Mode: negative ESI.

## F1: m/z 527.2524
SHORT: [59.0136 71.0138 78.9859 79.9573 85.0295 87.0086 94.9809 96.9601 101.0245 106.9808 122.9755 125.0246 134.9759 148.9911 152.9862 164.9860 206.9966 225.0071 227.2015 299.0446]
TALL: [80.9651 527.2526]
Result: A weak lead: SQMG 14:0, C23H44O11S, [M-H]-. Energy setting: 27.5.
Assigned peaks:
71.0138: C3H3O2-
78.9859: CH3O2S-
80.9651: HO3S-
85.0295: C4H5O2-
87.0086: C3H3O3-
94.9809: CH3O3S-
106.9808: C2H3O3S-
125.0246: C6H5O3-
134.9759: C3H3O4S-
148.9911: C4H5O4S-
152.9862: C3H5O5S-
164.9860: C4H5O5S-
206.9966: C6H7O6S-
225.0071: C6H9O7S-
227.2015: C14H27O2-
299.0446: C9H15O9S-
527.2526: C23H43O11S- precursor

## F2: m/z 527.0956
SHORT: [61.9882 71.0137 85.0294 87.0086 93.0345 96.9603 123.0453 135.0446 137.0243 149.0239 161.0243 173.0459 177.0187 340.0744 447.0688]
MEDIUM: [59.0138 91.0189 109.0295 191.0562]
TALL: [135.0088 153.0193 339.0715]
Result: Best ion formula, uncertain: C23H24ClO12-. Energy setting: 27.5.
Assigned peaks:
59.0138: C2H3O2-
109.0295: C6H5O2-
137.0243: C7H5O3-
153.0193: C7H5O4-
161.0243: C9H5O3-
173.0459: C7H9O5-
191.0562: C7H11O6-

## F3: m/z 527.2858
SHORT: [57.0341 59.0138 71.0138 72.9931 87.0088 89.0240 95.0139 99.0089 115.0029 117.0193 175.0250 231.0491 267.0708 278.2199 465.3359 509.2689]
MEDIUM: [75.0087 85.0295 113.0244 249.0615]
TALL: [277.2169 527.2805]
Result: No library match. No formula scored well. Fragments with one fitting formula: 117.0193 C4H5O4-, 113.0244 C5H5O3-, 99.0089 C4H3O3-, 95.0139 C5H3O2-, 87.0088 C3H3O3-, 85.0295 C4H5O2-, 75.0087 C2H3O3-, 72.9931 C2HO3-, 71.0138 C3H3O2-, 59.0138 C2H3O2-. Energy setting: 27.5.

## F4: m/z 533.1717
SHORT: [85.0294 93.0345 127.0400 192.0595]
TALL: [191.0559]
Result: Best ion formula, uncertain: C19H33O17-. Energy setting: 27.5.
Assigned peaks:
85.0294: C4H5O2-
191.0559: C7H11O6-

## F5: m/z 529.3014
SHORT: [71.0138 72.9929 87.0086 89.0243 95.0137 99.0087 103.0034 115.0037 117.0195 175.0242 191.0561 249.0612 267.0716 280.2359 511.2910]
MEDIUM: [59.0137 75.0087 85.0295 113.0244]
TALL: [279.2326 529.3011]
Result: Tentatively CCCCCC=CCC=CCCCCCCCC(=O)OCC(O)COC1OC(C(=O)O)C(O)C(O)C1O or a related isomer (C27H46O10, [M-H]-). Likely class: Fatty Acyls. Energy setting: 27.5.
Chance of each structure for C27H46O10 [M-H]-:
CCCCCC=CCC=CCCCCCCCC(=O)OCC(O)COC1OC(C(=O)O)C(O)C(O)C1O: 0.37
not listed: 0.63
Assigned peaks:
59.0137: C2H3O2-
71.0138: C3H3O2-
72.9929: C2HO3-
75.0087: C2H3O3-
85.0295: C4H5O2-
87.0086: C3H3O3-
95.0137: C5H3O2-
99.0087: C4H3O3-
113.0244: C5H5O3-
249.0612: C9H13O8-
279.2326: C18H31O2-
529.3011: C27H45O10- precursor

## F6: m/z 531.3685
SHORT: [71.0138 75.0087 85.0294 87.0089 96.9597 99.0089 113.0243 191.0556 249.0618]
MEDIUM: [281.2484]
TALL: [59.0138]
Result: Best ion formula, uncertain: C32H51O6-. Energy setting: 27.5.
Assigned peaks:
59.0138: C2H3O2-
71.0138: C3H3O2-
85.0294: C4H5O2-
113.0243: C5H5O3-
191.0556: C7H11O6-
281.2484: C18H33O2-

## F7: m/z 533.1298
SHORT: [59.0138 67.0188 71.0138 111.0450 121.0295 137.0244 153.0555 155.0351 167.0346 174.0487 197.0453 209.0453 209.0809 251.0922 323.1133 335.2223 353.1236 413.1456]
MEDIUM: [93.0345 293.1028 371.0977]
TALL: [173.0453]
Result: Tentatively COc1cc(C(=O)OC2C(O)CC(O)(C(=O)O)CC2OC(=O)C=Cc2ccc(O)c(O)c2)cc(OC)c1O or a related isomer (C25H26O13, [M-H]-). Likely class: Organooxygen compounds. Energy setting: 27.5.
Chance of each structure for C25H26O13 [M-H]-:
COc1cc(C(=O)OC2CC(O)(C(=O)O)CC(O)C2OC(=O)C=Cc2ccc(O)c(O)c2)cc(OC)c1O: 0.30
COc1cc(C(=O)OC2C(O)CC(O)(C(=O)O)CC2OC(=O)C=Cc2ccc(O)c(O)c2)cc(OC)c1O: 0.29
not listed: 0.41
Assigned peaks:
93.0345: C6H5O-
111.0450: C6H7O2-
121.0295: C7H5O2-
137.0244: C7H5O3-
153.0555: C8H9O3-
155.0351: C7H7O4-
173.0453: C7H9O5-
197.0453: C9H9O5-
293.1028: C15H17O6-
323.1133: C16H19O7-

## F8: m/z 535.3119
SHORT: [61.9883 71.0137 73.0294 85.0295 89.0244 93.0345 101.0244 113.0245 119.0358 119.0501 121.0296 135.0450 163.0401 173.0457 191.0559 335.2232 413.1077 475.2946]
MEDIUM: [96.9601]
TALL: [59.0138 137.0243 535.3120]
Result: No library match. No formula scored well. Fragments with one fitting formula: 137.0243 C7H5O3-, 119.0501 C8H7O-, 113.0245 C5H5O3-, 101.0244 C4H5O3-, 89.0244 C3H5O3-, 85.0295 C4H5O2-, 71.0137 C3H3O2-, 59.0138 C2H3O2-. Energy setting: 27.5.

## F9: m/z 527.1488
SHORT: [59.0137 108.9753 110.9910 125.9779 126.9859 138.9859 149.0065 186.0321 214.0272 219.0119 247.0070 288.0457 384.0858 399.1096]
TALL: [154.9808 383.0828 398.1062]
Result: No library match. Candidate ion formulas, none certain: C26H27N2O8S- (score 0.19, explains 100%). Mass differences fit C5H7NO3 to 398.1062. Energy setting: 27.5.

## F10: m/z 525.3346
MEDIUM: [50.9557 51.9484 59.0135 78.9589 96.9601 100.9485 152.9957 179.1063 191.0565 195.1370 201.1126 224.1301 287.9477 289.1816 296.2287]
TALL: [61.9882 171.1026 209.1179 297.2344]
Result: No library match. No formula scored well. Fragments with one fitting formula: 171.1026 C9H15O3-, 59.0135 C2H3O2-. Energy setting: 27.5.

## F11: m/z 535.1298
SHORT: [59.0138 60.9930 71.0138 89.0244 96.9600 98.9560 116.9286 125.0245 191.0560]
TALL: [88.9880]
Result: Best ion formula, uncertain: C21H27O16-. Energy setting: 27.5.
Assigned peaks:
60.9930: CHO3-
88.9880: C2HO4-
89.0244: C3H5O3-
191.0560: C7H11O6-

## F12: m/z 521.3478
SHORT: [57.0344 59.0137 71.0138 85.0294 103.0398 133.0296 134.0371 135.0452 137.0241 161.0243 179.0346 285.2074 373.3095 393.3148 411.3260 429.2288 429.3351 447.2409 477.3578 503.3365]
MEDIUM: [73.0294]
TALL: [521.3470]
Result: Best ion formula, uncertain: C30H49O7-. Energy setting: 27.5.
Assigned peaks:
57.0344: C3H5O-
59.0137: C2H3O2-
71.0138: C3H3O2-
73.0294: C3H5O2-
85.0294: C4H5O2-
103.0398: C4H7O3-
133.0296: C8H5O2-
135.0452: C8H7O2-
161.0243: C9H5O3-
179.0346: C9H7O4-
521.3470: C30H49O7- precursor

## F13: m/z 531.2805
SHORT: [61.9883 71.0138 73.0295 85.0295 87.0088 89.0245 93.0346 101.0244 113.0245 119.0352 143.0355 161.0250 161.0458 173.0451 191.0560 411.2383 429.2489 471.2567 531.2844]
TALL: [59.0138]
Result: Likely formula C26H44O11 ([M-H]-, ion C26H43O11-). Energy setting: 27.5.
Assigned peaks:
59.0138: C2H3O2-
71.0138: C3H3O2-
89.0245: C3H5O3-
101.0244: C4H5O3-
113.0245: C5H5O3-
191.0560: C7H11O6-
411.2383: C22H35O7-
429.2489: C22H37O8-
531.2844: C26H43O11- precursor

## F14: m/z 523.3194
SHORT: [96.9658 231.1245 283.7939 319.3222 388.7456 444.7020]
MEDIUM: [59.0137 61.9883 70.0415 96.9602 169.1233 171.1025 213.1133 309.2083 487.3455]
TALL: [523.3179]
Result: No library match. No formula scored well. Fragments with one fitting formula: 171.1025 C9H15O3-, 169.1233 C10H17O2-, 70.0415 C2H4N3-, 59.0137 C2H3O2-. Energy setting: 27.5.

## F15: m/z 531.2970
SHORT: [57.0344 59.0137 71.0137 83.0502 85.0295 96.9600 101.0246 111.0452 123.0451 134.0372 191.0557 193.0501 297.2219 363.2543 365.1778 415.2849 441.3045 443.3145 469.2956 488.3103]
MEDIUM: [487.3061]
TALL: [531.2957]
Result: Best ion formula, uncertain: C30H43O8-. Energy setting: 27.5.
Assigned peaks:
57.0344: C3H5O-
59.0137: C2H3O2-
71.0137: C3H3O2-
83.0502: C5H7O-
85.0295: C4H5O2-
101.0246: C4H5O3-
111.0452: C6H7O2-
123.0451: C7H7O2-
134.0372: C8H6O2-•
191.0557: C7H11O6-
193.0501: C10H9O4-
363.2543: C22H35O4-
415.2849: C26H39O4-
469.2956: C29H41O5-
487.3061: C29H43O6-
531.2957: C30H43O8- precursor

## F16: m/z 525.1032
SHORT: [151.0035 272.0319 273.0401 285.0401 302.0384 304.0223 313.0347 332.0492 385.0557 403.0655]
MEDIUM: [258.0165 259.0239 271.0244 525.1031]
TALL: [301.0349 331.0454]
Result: Ion formula C26H21O12-; adduct and structure open. Energy setting: 27.5.

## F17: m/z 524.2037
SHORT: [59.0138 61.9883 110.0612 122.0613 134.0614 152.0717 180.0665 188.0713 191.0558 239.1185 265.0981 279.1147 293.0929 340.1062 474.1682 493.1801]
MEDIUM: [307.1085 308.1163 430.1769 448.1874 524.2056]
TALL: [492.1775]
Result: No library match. Candidate ion formulas, none certain: C27H30N3O8- (score 0.51, explains 88%). Under C27H30N3O8-: main product ions: 492.1775 C26H26N3O7-, 474.1682 C26H24N3O6-, 448.1874 C25H26N3O5-, 430.1769 C25H24N3O4-, 307.1085 C18H15N2O3-, 293.0929 C17H13N2O3-, 279.1147 C17H15N2O2-, 265.0981 C16H13N2O2-, 239.1185 C15H15N2O-, 191.0558 C7H11O6-, 188.0713 C11H10NO2-, 180.0665 C9H10NO3-, 152.0717 C8H10NO2-, 134.0614 C8H8NO-, 122.0613 C7H8NO-, 110.0612 C6H8NO-, 59.0138 C2H3O2-. Mass differences fit CH4O to 492.1775. Energy setting: 27.5.

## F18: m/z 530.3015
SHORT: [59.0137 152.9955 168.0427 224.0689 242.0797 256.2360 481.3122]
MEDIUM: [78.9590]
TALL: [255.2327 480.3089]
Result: Likely the lipid LPC 16:0 (C24H50NO7P, [M+Cl]-). Energy setting: 27.5.
Assigned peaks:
59.0137: C2H3O2-
224.0689: C7H15NO5P-
255.2327: C16H31O2-
480.3089: C23H47NO7P-

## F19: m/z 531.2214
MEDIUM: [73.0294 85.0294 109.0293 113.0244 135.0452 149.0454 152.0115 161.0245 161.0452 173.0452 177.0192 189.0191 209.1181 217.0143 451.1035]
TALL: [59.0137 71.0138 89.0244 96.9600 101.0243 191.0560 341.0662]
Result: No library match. No formula scored well. Fragments with one fitting formula: 113.0244 C5H5O3-, 109.0293 C6H5O2-, 101.0243 C4H5O3-, 89.0244 C3H5O3-, 85.0294 C4H5O2-, 73.0294 C3H5O2-, 71.0138 C3H3O2-, 59.0137 C2H3O2-. Energy setting: 27.5.

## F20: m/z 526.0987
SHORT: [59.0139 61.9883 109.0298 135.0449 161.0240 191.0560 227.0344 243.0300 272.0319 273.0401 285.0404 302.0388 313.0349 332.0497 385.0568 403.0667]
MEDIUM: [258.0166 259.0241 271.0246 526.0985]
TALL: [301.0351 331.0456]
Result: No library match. Candidate ion formulas, none certain: C17H24N3O14S- (score 0.08, explains 97%). Energy setting: 27.5.

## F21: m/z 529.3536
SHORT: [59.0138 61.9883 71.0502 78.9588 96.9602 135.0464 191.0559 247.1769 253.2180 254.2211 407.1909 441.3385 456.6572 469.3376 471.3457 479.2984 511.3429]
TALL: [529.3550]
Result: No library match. No formula scored well. Mass differences fit H2O to 511.3429. Fragments with one fitting formula: 71.0502 C4H7O-, 59.0138 C2H3O2-. Energy setting: 27.5.

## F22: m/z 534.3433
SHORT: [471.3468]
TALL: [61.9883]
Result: Best ion formula, uncertain: C30H48NO7-. Energy setting: 27.5.

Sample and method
Organism listed for the study: Coffea arabica
Acquired on: Q Exactive
Title: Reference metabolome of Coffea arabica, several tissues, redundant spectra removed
